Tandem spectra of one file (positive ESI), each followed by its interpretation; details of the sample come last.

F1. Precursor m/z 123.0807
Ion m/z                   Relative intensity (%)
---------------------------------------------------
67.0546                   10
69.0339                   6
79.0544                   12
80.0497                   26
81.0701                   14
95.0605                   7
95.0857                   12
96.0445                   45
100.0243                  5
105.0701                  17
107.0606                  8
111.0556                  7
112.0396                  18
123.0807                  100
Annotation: Composition C8H11O+; not identified further. Possibly formed in the source. RT 1.2 min.

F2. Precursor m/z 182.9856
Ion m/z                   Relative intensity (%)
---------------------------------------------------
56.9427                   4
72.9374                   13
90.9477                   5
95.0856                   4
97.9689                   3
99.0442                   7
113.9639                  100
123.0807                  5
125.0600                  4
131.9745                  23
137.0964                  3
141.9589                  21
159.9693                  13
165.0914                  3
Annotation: Reads as inorganic or metal-containing ion. RT 1.1 min.

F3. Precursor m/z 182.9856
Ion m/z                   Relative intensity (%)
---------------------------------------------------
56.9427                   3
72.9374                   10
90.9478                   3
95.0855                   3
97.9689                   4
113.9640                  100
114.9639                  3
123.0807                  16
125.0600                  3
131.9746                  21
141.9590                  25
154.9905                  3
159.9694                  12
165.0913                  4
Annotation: Reads as inorganic or metal-containing ion. RT 1.5 min.

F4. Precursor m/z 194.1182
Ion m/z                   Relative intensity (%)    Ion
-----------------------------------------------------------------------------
58.0656                   11                        C3H8N+
73.0287                   6                         C3H5O2+
89.0598                   34
126.9724                  3
130.0174                  3
131.9511                  2
133.0863                  9
135.0444                  38                        C8H7O2+ (loss of C3H9N)
136.0479                  4
149.0598                  3                         C9H9O2+ (loss of C2H7N)
149.0967                  2                         C10H13O+ (loss of CH3NO)
151.0969                  3
170.9733                  3
194.1181                  100                       C11H16NO2+ precursor
Annotation: Ion formula probably C11H16NO2+. RT 1.4 min.
Ranked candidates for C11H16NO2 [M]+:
- (3-carboxyphenyl)methyl-trimethylazanium, C[N+](C)(C)Cc1cccc(C(=O)O)c1 (0.30)
- (4-carboxyphenyl)methyl-trimethylazanium, C[N+](C)(C)Cc1ccc(C(=O)O)cc1 (0.05)
- other (0.65)

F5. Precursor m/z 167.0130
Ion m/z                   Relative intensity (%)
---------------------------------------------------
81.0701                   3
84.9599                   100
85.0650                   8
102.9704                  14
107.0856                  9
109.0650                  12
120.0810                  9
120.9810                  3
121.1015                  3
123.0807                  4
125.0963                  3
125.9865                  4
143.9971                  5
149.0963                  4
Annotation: Probably not a sample metabolite as such: calcium adduct ion, CaC5H7N2O2+. RT 1.4 min.

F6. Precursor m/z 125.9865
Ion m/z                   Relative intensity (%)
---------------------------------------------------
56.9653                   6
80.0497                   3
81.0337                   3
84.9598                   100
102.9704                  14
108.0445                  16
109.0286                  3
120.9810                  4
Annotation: Probably not a sample metabolite as such: calcium adduct ion, CaC3H4NO2+. RT 0.9 min.

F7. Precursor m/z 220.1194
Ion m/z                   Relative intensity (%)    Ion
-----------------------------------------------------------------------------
56.0500                   2                         C3H6N+
72.0811                   4                         C4H10N+
74.0603                   18                        C3H8NO+
86.0965                   5
118.0864                  4
125.0236                  9
126.0552                  2
136.0620                  2                         C5H6N5+ protonated adenine
138.0553                  3
148.0620                  14                        C6H6N5+ (loss of C4H8O)
160.0618                  4                         C7H6N5+ (loss of C3H8O)
173.1287                  3
202.1090                  6                         C10H12N5+ (loss of H2O)
220.1194                  100                       C10H14N5O+ precursor
Annotation: [M+H]+ of C10H13N5O, probably Zeatin, CC(=CCNc1nc[nH]c2ncnc1-2)CO. RT 0.3 min.
Ranked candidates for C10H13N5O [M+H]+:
- Zeatin, CC(=CCNc1nc[nH]c2ncnc1-2)CO (0.82)
- other (0.18)

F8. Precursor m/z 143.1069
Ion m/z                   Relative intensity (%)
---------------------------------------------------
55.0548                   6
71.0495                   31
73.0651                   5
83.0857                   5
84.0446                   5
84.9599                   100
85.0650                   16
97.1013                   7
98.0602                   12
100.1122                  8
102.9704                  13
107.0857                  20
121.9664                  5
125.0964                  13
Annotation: C8H15O2+; most likely C8H14O2 as [M+H]+. No structure assigned. Some main peaks are unassigned, so the spectrum may be mixed. RT 1.1 min.

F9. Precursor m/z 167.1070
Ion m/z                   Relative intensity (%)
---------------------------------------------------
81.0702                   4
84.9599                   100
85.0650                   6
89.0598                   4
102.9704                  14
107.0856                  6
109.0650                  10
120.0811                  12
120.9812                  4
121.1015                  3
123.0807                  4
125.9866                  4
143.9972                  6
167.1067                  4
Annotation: Small ions: 120.0811 C8H10N+, 109.0650 C7H9O+, 107.0856 C8H11+, 85.0650 C5H9O+. RT 1.0 min.

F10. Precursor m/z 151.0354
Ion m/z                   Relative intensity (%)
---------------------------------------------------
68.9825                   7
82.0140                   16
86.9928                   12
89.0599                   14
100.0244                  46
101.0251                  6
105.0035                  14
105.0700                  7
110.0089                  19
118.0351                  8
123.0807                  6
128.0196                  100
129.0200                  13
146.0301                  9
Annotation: Probably not a sample metabolite as such: magnesium adduct ion, MgC5H7N2O2+. RT 1.2 min.

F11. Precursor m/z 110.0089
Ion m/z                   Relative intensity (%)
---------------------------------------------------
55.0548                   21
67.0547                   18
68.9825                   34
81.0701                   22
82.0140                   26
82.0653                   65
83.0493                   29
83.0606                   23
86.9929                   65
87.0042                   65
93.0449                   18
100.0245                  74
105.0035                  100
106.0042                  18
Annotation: Probably not a sample metabolite as such: magnesium adduct ion, MgC3H4NO2+. RT 1.1 min.

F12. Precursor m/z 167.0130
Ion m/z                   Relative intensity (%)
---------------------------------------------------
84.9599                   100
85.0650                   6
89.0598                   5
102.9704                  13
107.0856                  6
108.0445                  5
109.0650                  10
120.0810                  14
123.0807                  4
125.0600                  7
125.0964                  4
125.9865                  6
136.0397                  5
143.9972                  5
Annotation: Probably not a sample metabolite as such: calcium adduct ion, CaC5H7N2O2+. RT 1.0 min.

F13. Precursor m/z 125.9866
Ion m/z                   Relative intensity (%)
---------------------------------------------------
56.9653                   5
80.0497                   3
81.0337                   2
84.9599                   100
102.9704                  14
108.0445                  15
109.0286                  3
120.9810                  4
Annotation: Probably not a sample metabolite as such: calcium adduct ion, CaC3H4NO2+. RT 1.3 min.

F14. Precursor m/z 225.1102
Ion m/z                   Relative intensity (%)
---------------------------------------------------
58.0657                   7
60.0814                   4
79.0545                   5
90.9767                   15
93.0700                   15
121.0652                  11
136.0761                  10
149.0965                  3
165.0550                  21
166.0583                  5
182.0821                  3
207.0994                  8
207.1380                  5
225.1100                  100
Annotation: C10H18NaO4+; most likely C10H18O4 as [M+Na]+. No structure assigned. RT 1.3 min.

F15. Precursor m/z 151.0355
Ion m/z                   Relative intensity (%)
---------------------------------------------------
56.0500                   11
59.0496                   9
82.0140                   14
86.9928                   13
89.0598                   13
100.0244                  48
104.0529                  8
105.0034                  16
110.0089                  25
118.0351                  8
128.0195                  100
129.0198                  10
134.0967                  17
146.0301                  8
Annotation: Probably not a sample metabolite as such: magnesium adduct ion, MgC5H7N2O2+. RT 0.5 min.

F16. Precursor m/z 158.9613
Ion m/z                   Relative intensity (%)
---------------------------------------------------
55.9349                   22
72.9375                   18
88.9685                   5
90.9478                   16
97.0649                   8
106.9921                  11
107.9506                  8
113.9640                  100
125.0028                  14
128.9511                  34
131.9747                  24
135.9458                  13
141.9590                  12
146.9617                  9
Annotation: Reads as inorganic or metal-containing ion. RT 1.1 min.

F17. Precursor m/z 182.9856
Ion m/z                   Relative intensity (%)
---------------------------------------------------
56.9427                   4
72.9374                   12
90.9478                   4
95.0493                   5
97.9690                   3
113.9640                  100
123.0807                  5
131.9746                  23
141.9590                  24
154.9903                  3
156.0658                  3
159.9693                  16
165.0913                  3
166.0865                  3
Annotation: Reads as inorganic or metal-containing ion. RT 0.8 min.

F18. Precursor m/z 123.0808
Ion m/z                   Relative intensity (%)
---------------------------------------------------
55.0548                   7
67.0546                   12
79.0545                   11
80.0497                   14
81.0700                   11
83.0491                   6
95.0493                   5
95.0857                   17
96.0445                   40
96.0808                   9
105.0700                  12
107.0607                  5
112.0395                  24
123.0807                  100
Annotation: Composition C8H11O+; not identified further. RT 0.9 min.

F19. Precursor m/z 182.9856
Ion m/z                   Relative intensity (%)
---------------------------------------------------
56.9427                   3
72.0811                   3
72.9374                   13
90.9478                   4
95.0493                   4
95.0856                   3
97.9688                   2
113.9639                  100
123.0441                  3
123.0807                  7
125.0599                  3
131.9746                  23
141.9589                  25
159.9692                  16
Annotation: Reads as inorganic or metal-containing ion. RT 1.3 min.

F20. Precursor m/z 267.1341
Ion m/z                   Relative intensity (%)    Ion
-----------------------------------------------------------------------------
70.0655                   12                        C4H8N+
72.0812                   11                        C4H10N+
83.0493                   13                        C5H7O+
89.0598                   21                        C4H9O2+
96.0445                   33                        C5H6NO+
101.0599                  22                        C5H9O2+
123.0797                  10                        C8H11O+
124.0873                  11
144.1023                  13                        C7H14NO2+
151.0969                  14                        C6H15O4+
209.1288                  29                        C11H17N2O2+ (loss of C2H2O2)
221.1289                  22                        C12H17N2O2+ (loss of CH2O2)
226.1555                  13
267.1340                  100                       C13H19N2O4+ precursor
Annotation: Ion formula probably C13H19N2O4+. RT 1.3 min.

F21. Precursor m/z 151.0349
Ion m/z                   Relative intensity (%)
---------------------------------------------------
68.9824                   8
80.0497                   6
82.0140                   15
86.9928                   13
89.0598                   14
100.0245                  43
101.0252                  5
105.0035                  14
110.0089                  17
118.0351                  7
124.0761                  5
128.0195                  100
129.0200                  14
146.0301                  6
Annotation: Probably not a sample metabolite as such: magnesium adduct ion, MgC5H7N2O2+. RT 1.0 min.

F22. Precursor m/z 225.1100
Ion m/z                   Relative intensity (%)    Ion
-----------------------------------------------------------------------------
58.0656                   3
60.0813                   2
79.0545                   5                         C6H7+
90.9767                   7
93.0700                   11                        C7H9+
121.0652                  7                         C8H9O+
149.0964                  2                         C10H13O+ (loss of H5NaO3)
165.0548                  13
180.0658                  4
183.0997                  3                         C8H16NaO3+ (loss of C2H2O)
207.0997                  2                         C10H16NaO3+ (loss of H2O)
208.0968                  3
209.0815                  3
225.1099                  100                       C10H18NaO4+ precursor
Annotation: C10H18NaO4+; most likely C10H18O4 as [M+Na]+. No structure assigned. A better scan would help confirm this. RT 0.9 min.

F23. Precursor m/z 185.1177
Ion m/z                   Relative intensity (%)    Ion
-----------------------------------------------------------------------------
84.9598                   81
85.0649                   100                       C5H9O+
107.0856                  49                        C8H11+ (loss of C2H6O3)
109.0650                  89                        C7H9O+ (loss of C3H8O2)
117.9799                  38
123.0806                  63                        C8H11O+ (loss of C2H6O2)
125.0600                  46                        C7H9O2+ (loss of C3H8O)
125.0964                  36                        C8H13O+ (loss of C2H4O2)
126.0553                  39
139.0759                  33                        C8H11O2+ (loss of C2H6O)
151.0756                  74                        C9H11O2+ (loss of CH6O)
153.0550                  34
167.0707                  37
167.1068                  54                        C10H15O2+ (loss of H2O)
Annotation: C10H17O3+; most likely C10H16O3 as [M+H]+. No structure assigned. RT 1.2 min.

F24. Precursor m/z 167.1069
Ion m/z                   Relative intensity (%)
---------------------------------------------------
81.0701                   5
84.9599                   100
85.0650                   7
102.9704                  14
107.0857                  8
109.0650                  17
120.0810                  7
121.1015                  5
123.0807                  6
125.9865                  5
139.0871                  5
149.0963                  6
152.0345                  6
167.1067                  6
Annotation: C10H15O2+; most likely C10H14O2 as [M+H]+. No structure assigned. Some main peaks are unassigned, so the spectrum may be mixed. RT 1.3 min.

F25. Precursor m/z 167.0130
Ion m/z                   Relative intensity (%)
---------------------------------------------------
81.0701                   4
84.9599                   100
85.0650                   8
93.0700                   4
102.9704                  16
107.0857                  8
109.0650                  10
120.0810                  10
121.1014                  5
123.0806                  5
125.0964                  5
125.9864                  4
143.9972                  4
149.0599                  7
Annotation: Probably not a sample metabolite as such: calcium adduct ion, CaC5H7N2O2+. RT 1.2 min.

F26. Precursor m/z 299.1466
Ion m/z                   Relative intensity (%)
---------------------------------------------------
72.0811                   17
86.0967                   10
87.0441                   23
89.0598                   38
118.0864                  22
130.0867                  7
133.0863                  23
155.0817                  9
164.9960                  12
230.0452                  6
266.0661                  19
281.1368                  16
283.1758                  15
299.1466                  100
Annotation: Neutral losses: H2O to 281.1368. Ranked ion formulas (unconfirmed): C11H19N6O4+ (66% of fragment height). Top candidate: [M+H]+ of C11H18N6O4. Under C11H19N6O4+: assigned ions: 281.1368 C11H17N6O3+, 155.0817 C7H11N2O2+, 133.0863 C6H13O3+, 130.0867 C6H12NO2+, 118.0864 C5H12NO2+, 89.0598 C4H9O2+, 87.0441 C4H7O2+, 86.0967 C5H12N+, 72.0811 C4H10N+. RT 1.3 min.

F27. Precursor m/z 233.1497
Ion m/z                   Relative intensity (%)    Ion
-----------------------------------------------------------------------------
56.0500                   10                        C3H6N+
58.0656                   4
74.0603                   100                       C3H8NO+
75.0637                   3
84.0445                   3
86.0965                   26                        C5H12N+
101.0711                  7                         C4H9N2O+
132.1022                  34                        C6H14NO2+
143.1181                  3
169.1337                  3
187.1445                  26                        C9H19N2O2+ (loss of CH2O2)
188.1480                  3
215.1392                  6                         C10H19N2O3+ (loss of H2O)
233.1496                  15                        C10H21N2O4+ precursor
Annotation: C10H21N2O4+; most likely C10H20N2O4 as [M+H]+. No structure assigned. Class: Carboxylic acids and derivatives. RT 0.6 min.
Ranked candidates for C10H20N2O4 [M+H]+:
- Threonylleucine, CC(C)CC(NC(=O)C(N)C(C)O)C(=O)O (0.30)
- Thr-Ile, CCC(C)C(NC(=O)C(N)C(C)O)C(=O)O (0.10)
- other (0.60)

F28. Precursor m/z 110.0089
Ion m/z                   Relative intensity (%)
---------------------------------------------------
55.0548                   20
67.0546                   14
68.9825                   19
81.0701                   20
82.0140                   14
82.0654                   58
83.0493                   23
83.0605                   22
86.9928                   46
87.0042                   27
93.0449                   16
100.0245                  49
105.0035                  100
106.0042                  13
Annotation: Probably not a sample metabolite as such: magnesium adduct ion, MgC3H4NO2+. RT 1.5 min.

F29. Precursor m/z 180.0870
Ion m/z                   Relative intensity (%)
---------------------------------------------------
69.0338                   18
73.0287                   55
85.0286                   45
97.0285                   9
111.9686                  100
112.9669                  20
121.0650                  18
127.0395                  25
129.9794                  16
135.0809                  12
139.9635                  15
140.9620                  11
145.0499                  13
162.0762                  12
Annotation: C6H14NO5+; most likely C6H10O5 as [M+NH4]+. No structure assigned. RT 0.1 min.

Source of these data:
Species: Homo sapiens
Acquired on: Q Exactive
Study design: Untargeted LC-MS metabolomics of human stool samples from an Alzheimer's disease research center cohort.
Sample metadata: material: stool
Study: U19 Stanford ADRC Samples
Tags: metabolomics, stool samples
Repository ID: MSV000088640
